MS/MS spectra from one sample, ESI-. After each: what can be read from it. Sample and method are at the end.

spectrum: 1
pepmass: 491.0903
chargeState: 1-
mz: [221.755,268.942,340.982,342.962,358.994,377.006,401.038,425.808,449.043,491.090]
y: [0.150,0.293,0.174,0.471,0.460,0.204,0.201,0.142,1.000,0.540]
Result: Losses from the precursor: C3H6 to 449.043. Candidate ion formulas, none certain: C19H25O11P2- 0.25. Observed at 180 s.

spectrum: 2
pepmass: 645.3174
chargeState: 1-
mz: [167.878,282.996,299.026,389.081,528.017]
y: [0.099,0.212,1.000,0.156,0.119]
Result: Candidate ion formulas, none certain: C28H55O12P2- 0.37; C35H50O9P- 0.25. Observed at 142 s.

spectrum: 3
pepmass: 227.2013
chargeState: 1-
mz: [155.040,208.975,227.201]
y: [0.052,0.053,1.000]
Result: Tentative composition C14H27O2-. This scan alone may not settle the call. Observed at 125 s.

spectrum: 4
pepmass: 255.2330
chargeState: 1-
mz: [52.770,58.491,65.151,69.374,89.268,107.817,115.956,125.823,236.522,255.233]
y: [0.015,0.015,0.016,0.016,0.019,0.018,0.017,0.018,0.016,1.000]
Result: Tentative composition C16H31O2-. This scan alone may not settle the call. Observed at 199 s.

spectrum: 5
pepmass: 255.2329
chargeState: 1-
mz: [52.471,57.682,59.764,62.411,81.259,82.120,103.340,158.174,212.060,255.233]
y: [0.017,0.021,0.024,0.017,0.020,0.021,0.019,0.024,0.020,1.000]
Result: Tentative composition C16H31O2-. This scan alone may not settle the call. Observed at 131 s.

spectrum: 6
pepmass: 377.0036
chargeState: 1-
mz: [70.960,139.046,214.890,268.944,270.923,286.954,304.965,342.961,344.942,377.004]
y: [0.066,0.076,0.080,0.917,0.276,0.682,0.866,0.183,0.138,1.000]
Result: Likely inorganic or metal-containing ion. Observed at 162 s.

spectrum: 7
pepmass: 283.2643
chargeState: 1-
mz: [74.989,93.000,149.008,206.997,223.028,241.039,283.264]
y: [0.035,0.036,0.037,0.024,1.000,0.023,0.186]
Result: Tentative composition C18H35O2-. Much of the strong signal is not assigned to this ion. Observed at 155 s.

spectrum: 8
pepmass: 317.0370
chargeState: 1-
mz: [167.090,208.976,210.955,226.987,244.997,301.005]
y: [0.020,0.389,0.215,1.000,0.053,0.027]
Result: Likely inorganic or metal-containing ion. Observed at 141 s.

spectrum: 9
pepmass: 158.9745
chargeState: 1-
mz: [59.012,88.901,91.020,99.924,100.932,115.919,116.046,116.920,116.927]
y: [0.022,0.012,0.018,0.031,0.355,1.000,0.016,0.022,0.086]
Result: Likely inorganic or metal-containing ion. Observed at 146 s.

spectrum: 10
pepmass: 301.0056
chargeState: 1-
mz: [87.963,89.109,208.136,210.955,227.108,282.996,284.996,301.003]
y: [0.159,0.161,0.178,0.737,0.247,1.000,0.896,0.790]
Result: Losses from the precursor: H2O to 282.996. By mass alone: 89.109 C4H13N2-. Observed at 155 s.

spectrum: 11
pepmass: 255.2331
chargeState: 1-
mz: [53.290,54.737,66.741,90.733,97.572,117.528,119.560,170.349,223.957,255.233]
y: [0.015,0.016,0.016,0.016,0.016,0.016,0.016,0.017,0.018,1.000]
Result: Tentative composition C16H31O2-. This scan alone may not settle the call. Observed at 208 s.

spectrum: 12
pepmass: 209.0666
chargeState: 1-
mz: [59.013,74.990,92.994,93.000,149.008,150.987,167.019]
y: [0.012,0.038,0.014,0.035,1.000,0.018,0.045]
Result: Candidate ion formulas, none certain: C6H8F3N4O- 0.75. If right, neutral C6H9F3N4O, [M-H]-. Observed at 135 s.

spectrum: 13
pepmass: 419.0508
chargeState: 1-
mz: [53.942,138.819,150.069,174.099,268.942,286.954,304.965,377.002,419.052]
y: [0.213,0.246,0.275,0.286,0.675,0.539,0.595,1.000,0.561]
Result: Likely inorganic or metal-containing ion. Observed at 179 s.

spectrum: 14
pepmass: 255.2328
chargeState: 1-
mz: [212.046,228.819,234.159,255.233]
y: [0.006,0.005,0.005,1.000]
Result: Tentative composition C16H31O2-. Observed at 165 s.

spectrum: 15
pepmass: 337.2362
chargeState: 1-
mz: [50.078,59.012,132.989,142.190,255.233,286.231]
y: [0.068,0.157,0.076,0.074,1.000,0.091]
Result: Tentative composition C20H33O4-. Observed at 166 s.
Assigned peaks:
- 255.233 = C16H31O2- (loss of C4H2O2)

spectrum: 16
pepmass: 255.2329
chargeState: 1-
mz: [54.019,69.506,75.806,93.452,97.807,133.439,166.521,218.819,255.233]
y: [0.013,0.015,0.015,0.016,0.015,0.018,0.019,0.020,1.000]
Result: The ion is C16H31O2-. This scan alone may not settle the call. Observed at 191 s.

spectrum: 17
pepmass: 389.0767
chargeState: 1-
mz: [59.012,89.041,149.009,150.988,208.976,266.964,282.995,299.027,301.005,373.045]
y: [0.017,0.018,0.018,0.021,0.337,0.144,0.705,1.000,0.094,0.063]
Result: Candidate ion formulas, none certain: C13H17N4O8S- 0.09. Observed at 144 s.

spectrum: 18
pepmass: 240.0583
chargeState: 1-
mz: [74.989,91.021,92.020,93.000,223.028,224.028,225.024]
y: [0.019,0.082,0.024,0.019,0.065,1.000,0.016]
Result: Candidate ion formulas, none certain: C15H11ClN- 0.37. Observed at 133 s.

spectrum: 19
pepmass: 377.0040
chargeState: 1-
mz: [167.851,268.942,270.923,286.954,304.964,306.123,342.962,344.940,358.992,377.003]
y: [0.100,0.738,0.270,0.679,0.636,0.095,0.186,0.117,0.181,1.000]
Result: Likely inorganic or metal-containing ion. Observed at 140 s.

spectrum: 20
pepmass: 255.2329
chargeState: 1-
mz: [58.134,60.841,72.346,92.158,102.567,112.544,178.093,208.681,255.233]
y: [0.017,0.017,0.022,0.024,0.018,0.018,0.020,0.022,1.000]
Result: Tentative composition C16H31O2-. This scan alone may not settle the call. Observed at 140 s.

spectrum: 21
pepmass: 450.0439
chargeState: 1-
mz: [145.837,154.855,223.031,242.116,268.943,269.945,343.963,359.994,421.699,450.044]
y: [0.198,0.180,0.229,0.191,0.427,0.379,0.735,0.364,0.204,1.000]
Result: Likely inorganic or metal-containing ion. Observed at 151 s.

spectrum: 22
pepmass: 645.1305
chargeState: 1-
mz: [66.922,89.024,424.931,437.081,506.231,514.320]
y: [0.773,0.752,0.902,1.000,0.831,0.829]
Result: Tentative composition C26H29O19-. This scan alone may not settle the call. Much of the strong signal is not assigned to this ion. Observed at 158 s.

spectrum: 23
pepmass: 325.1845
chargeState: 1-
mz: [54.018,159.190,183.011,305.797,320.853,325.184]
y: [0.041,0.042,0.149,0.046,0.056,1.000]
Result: The ion is C18H29O3S-. This scan alone may not settle the call. Observed at 129 s.

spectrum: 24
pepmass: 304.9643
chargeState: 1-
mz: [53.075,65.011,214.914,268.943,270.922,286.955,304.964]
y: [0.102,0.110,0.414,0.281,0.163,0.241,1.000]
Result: Likely inorganic or metal-containing ion. Observed at 162 s.

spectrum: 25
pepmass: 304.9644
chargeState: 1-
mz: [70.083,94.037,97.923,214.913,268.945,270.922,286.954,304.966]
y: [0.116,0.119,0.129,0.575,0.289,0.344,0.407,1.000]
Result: Likely inorganic or metal-containing ion. Observed at 182 s.

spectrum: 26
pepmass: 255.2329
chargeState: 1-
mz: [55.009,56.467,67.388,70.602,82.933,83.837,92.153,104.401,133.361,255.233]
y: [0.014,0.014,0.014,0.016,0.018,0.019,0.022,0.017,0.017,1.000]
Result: Tentative composition C16H31O2-. This scan alone may not settle the call. Observed at 183 s.

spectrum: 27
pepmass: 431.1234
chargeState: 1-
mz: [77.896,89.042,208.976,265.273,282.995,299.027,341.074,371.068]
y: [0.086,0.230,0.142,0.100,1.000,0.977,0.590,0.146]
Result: Likely metal adduct ion. The spectrum may be mixed. Observed at 173 s.

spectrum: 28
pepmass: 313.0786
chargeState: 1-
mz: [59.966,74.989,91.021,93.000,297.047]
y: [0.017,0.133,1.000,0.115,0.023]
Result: Candidate ion formulas, none certain: C14H18ClN2O2S- 0.13. Observed at 177 s.

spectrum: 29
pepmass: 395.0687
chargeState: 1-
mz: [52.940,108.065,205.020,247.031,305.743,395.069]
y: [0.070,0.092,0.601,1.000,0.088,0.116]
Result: Candidate ion formulas, none certain: C15H17N4O5P2- 0.14; C11H15N4O12- 0.11. Observed at 165 s.

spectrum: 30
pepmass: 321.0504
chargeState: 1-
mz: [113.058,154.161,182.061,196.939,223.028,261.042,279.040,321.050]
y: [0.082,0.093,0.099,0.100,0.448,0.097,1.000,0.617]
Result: Losses from the precursor: C2H2O to 279.040. Observed at 153 s.

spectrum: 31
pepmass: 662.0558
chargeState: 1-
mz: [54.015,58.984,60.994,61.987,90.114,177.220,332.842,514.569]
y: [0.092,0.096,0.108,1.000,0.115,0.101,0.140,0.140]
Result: Likely inorganic or metal-containing ion. Observed at 167 s.

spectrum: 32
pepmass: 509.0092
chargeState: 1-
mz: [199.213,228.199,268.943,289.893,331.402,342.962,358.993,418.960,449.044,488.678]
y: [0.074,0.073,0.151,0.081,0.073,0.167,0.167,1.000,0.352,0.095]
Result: Likely inorganic or metal-containing ion. The spectrum may be mixed. Observed at 141 s.

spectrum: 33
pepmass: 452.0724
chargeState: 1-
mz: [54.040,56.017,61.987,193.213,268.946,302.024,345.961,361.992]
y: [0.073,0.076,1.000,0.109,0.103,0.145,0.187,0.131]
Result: Likely inorganic or metal-containing ion. The spectrum may be mixed. Observed at 141 s.

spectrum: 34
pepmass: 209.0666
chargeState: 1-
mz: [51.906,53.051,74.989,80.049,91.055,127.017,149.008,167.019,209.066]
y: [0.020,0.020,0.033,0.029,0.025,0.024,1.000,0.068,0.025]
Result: Candidate ion formulas, none certain: C6H8F3N4O- 0.67. If right, neutral C6H9F3N4O, [M-H]-. Observed at 179 s.

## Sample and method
Organism: Homo sapiens
Instrument: Thermo Scientific Q Exactive Orbitrap
Preparation in this study: 40 µL CSF extracted with cold MeOH:MeCN:H2O (5:3:2), shaken, centrifuged; supernatant analysed by UHPLC-MS on Q Exactive or Exploris 120, positive and negative modes, metabolomics, lipidomics and oxylipin panels.
Sample metadata: time: run-in end (before transplantation); treatment: intracerebroventricular transplantation of allogeneic neural stem cells; material: cerebrospinal fluid; method: lipidomics negative mode; clinical group: secondary progressive multiple sclerosis
Dataset: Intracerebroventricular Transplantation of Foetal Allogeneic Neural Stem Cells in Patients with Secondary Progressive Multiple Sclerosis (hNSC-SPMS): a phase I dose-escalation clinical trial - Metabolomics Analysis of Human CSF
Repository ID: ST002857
